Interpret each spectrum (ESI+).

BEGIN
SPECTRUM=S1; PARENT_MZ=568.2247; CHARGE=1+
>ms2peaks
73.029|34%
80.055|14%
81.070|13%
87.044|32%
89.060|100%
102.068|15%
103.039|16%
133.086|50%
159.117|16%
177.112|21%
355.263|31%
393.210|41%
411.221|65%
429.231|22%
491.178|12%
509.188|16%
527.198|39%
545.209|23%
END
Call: By mass alone: 159.117 C12H15+, 103.039 C4H7O3+, 89.060 C4H9O2+, 87.044 C4H7O2+, 81.070 C6H9+, 73.029 C3H5O2+. Commonly read as 89.060 (polyethylene glycol unit), though other structures fit. Candidate ion formulas, none certain: C23H38NO15+ 0.48. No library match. Retention 260 s.

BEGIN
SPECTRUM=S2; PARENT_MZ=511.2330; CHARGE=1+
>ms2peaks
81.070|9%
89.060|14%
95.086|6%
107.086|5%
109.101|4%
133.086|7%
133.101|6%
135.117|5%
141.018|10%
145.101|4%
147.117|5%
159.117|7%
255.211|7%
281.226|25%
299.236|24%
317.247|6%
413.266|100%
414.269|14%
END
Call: C24H40NaO8S+; most likely C24H40O8S as [M+Na]+. No structure assigned. Class: Steroids and steroid derivatives. A better scan would help confirm this. Estimated probability 0.90. Retention 260 s.
Assigned peaks: 81.070 C6H9+; 89.060 C4H9O2+; 95.086 C7H11+; 107.086 C8H11+; 109.101 C8H13+; 135.117 C10H15+; 141.018 C6H5O4+; 145.101 C11H13+; 147.117 C11H15+; 159.117 C12H15+; 255.211 C19H27+; 299.236 C21H31O+; 413.266 C24H38NaO4+

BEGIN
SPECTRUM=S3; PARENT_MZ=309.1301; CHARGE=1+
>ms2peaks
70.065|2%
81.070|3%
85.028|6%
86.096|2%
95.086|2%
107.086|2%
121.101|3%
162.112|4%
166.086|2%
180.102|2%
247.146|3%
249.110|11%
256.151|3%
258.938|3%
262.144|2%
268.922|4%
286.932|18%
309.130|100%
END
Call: Precursor loses C2H4O2 to 249.110. By mass alone: 121.101 C9H13+, 107.086 C8H11+, 95.086 C7H11+, 86.096 C5H12N+, 85.028 C4H5O2+, 81.070 C6H9+, 70.065 C4H8N+. Formula: undetermined. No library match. Retention 261 s.

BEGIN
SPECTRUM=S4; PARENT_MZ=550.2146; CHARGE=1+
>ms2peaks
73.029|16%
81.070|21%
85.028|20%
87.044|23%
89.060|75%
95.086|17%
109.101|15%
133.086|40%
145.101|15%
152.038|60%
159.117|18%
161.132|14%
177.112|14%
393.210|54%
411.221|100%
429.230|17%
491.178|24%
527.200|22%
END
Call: By mass alone: 161.132 C12H17+, 159.117 C12H15+, 145.101 C11H13+, 109.101 C8H13+, 95.086 C7H11+, 89.060 C4H9O2+, 87.044 C4H7O2+, 85.028 C4H5O2+, 81.070 C6H9+, 73.029 C3H5O2+. Commonly read as 89.060 (polyethylene glycol unit), though other structures fit. Formula: undetermined. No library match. Retention 261 s.

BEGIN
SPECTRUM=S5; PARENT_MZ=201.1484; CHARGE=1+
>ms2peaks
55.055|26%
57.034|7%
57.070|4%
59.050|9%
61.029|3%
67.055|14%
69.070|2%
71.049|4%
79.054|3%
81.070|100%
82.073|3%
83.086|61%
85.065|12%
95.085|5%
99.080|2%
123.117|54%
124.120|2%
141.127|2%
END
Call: C11H21O3+; most likely C11H20O3 as [M+H]+. No structure assigned. Estimated probability 0.88. Retention 262 s.
Assigned peaks: 55.055 C4H7+; 57.034 C3H5O+; 57.070 C4H9+; 59.050 C3H7O+; 67.055 C5H7+; 81.070 C6H9+; 83.086 C6H11+; 85.065 C5H9O+; 95.085 C7H11+; 123.117 C9H15+

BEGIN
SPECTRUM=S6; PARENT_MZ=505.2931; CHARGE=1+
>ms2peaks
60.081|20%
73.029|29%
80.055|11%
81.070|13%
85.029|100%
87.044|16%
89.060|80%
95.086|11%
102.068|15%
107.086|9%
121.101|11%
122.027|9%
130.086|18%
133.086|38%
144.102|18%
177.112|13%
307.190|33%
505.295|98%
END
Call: Tentative composition C30H42NaO5+. Another ion of the same compound would help confirm this. Estimated probability 0.60. Retention 262 s.
Assigned peaks: 73.029 C3H5O2+; 81.070 C6H9+; 85.029 C4H5O2+; 87.044 C4H7O2+; 95.086 C7H11+; 107.086 C8H11+; 121.101 C9H13+; 307.190 C18H27O4+; 505.295 C30H42NaO5+ (precursor)

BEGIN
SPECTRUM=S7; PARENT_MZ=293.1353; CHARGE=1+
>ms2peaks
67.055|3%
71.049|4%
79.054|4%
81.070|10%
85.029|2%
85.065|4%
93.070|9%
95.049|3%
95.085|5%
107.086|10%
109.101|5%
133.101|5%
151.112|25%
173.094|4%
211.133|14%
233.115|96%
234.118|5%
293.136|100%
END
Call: Tentative composition C14H22NaO5+. Estimated probability 0.69. Retention 262 s.
Assigned peaks: 79.054 C6H7+; 81.070 C6H9+; 93.070 C7H9+; 95.085 C7H11+; 107.086 C8H11+; 109.101 C8H13+; 151.112 C10H15O+; 173.094 C10H14NaO+; 211.133 C12H19O3+; 233.115 C12H18NaO3+; 293.136 C14H22NaO5+ (precursor)

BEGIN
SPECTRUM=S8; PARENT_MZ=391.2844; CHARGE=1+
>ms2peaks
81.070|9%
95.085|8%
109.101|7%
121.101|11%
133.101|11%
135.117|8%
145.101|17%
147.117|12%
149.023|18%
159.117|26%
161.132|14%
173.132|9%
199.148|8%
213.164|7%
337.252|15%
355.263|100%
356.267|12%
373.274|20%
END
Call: Likely cholic acid, CC(CCC(=O)O)C1CCC2C3C(O)CC4CC(O)CCC4(C)C3CC(O)C12C or a close isomer (C24H40O5, [M+H-H2O]+). Class: Steroids and steroid derivatives. Estimated probability 0.82. Retention 263 s.
Candidates, with the chance of each: cholic acid, CC(CCC(=O)O)C1CCC2C3C(O)CC4CC(O)CCC4(C)C3CC(O)C12C as [M+H-H2O]+ (27%); 3beta-Hydroxy-11-oxo-5beta-cholan-24-oic Acid, CC(CCC(=O)O)C1CCC2C3CCC4CC(O)CCC4(C)C3C(=O)CC12C as [M+H]+ (5%); 3alpha,12beta-Dihydroxy-5beta-chol-9(11)-en-24-oic Acid, CC(CCC(=O)O)C1CCC2C3CCC4CC(O)CCC4(C)C3=CC(O)C12C as [M+H]+ (5%); none of these (63%)
Assigned peaks: 81.070 C6H9+; 95.085 C7H11+; 109.101 C8H13+; 121.101 C9H13+; 135.117 C10H15+; 145.101 C11H13+; 147.117 C11H15+; 149.023 C8H5O3+; 159.117 C12H15+; 161.132 C12H17+; 173.132 C13H17+; 199.148 C15H19+; 213.164 C16H21+; 337.252 C24H33O+; 355.263 C24H35O2+; 373.274 C24H37O3+

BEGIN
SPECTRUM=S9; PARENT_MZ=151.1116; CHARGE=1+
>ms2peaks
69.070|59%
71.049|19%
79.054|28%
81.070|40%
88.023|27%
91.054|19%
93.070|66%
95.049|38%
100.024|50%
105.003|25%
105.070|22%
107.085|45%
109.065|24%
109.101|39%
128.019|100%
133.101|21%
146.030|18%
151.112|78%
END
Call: Composition C10H15O+; not identified further. Estimated probability 1.00. Retention 264 s.
Assigned peaks: 69.070 C5H9+; 71.049 C4H7O+; 79.054 C6H7+; 81.070 C6H9+; 91.054 C7H7+; 93.070 C7H9+; 95.049 C6H7O+; 105.070 C8H9+; 107.085 C8H11+; 109.065 C7H9O+; 109.101 C8H13+; 151.112 C10H15O+ (precursor)

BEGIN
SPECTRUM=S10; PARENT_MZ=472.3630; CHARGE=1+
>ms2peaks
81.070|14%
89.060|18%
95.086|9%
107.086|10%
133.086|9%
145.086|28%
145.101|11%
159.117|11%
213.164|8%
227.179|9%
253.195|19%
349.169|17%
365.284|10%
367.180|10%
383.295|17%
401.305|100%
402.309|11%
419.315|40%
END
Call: C26H50NO6+; most likely C26H46O6 as [M+NH4]+. No structure assigned. Class: Steroids and steroid derivatives. Estimated probability 0.88. Retention 266 s.
Candidates for C26H46O6 [M+NH4]+, with the chance of each: 27-Norcholestanehexol, CC(CCC(O)C(O)CO)C1CCC2C3C(O)CC4CC(O)CCC4(C)C3CC(O)C12C (44%); none of these (56%)
Assigned peaks: 81.070 C6H9+; 95.086 C7H11+; 107.086 C8H11+; 145.086 C7H13O3+; 145.101 C11H13+; 159.117 C12H15+; 213.164 C16H21+; 227.179 C17H23+; 253.195 C19H25+; 383.295 C26H39O2+; 401.305 C26H41O3+; 419.315 C26H43O4+

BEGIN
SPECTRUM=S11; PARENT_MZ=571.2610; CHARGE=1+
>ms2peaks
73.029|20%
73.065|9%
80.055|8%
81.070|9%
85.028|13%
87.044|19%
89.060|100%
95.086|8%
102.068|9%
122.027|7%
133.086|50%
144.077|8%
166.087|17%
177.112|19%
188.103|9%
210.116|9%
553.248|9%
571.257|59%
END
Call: By mass alone: 95.086 C7H11+, 89.060 C4H9O2+, 87.044 C4H7O2+, 85.028 C4H5O2+, 81.070 C6H9+, 73.065 C4H9O+, 73.029 C3H5O2+. Commonly read as 89.060 (polyethylene glycol unit), though other structures fit. Candidate ion formulas, none certain: C25H39N4O11+ 0.22. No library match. Retention 266 s.

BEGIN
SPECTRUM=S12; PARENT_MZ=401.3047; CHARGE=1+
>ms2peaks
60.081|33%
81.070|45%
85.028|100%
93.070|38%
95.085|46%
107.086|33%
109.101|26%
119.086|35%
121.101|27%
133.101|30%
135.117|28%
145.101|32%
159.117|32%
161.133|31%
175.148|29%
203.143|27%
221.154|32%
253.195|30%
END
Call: By mass alone: 161.133 C12H17+, 159.117 C12H15+, 145.101 C11H13+, 135.117 C10H15+, 121.101 C9H13+, 119.086 C9H11+, 109.101 C8H13+, 107.086 C8H11+, 95.085 C7H11+, 93.070 C7H9+, 85.028 C4H5O2+, 81.070 C6H9+, 60.081 C3H10N+. Commonly read as 85.028 (the acylcarnitine marker), though other structures fit. Formula: undetermined. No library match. Retention 267 s.

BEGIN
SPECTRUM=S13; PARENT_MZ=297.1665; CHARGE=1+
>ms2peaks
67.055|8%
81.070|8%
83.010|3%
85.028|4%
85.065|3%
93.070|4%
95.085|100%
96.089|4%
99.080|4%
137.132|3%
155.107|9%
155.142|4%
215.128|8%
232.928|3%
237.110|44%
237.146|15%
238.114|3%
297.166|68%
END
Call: C14H26NaO5+; most likely C14H26O5 as [M+Na]+. No structure assigned. Estimated probability 0.79. Retention 268 s.
Assigned peaks: 67.055 C5H7+; 81.070 C6H9+; 93.070 C7H9+; 95.085 C7H11+; 155.107 C9H15O2+; 155.142 C10H19O+; 215.128 C11H19O4+; 237.110 C11H18NaO4+; 237.146 C12H22NaO3+; 297.166 C14H26NaO5+ (precursor)

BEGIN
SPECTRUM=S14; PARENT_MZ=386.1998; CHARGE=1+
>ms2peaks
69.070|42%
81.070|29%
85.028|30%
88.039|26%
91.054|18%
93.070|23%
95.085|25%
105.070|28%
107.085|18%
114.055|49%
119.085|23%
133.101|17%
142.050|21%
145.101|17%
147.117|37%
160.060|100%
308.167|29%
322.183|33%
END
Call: Tentative composition C19H32NO5S+. Estimated probability 0.81. Retention 268 s.
Assigned peaks: 69.070 C5H9+; 81.070 C6H9+; 85.028 C4H5O2+; 88.039 C3H6NO2+; 91.054 C7H7+; 93.070 C7H9+; 95.085 C7H11+; 105.070 C8H9+; 107.085 C8H11+; 114.055 C5H8NO2+; 119.085 C9H11+; 142.050 C6H8NO3+; 145.101 C11H13+; 147.117 C11H15+; 160.060 C6H10NO4+; 308.167 C17H26NO2S+; 322.183 C18H28NO2S+

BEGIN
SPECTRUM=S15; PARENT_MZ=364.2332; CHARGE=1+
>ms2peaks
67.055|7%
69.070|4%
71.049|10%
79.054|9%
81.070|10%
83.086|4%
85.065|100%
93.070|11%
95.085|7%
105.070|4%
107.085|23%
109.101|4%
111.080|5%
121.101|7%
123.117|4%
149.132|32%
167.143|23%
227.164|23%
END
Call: Tentative composition C17H34NO7+. Estimated probability 0.63. Retention 268 s.
Assigned peaks: 67.055 C5H7+; 69.070 C5H9+; 71.049 C4H7O+; 79.054 C6H7+; 81.070 C6H9+; 83.086 C6H11+; 85.065 C5H9O+; 93.070 C7H9+; 95.085 C7H11+; 105.070 C8H9+; 107.085 C8H11+; 111.080 C7H11O+; 121.101 C9H13+; 123.117 C9H15+; 149.132 C11H17+; 167.143 C11H19O+; 227.164 C13H23O3+

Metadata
Organism or sample type: Homo sapiens
Acquired on: Q Exactive
Study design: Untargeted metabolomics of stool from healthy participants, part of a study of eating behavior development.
Method: C18 RP-UHPLC, Q Exactive, positive mode
Extract: ethanol-water (9:1)
Clinical group: healthy
Material: stool
Dataset: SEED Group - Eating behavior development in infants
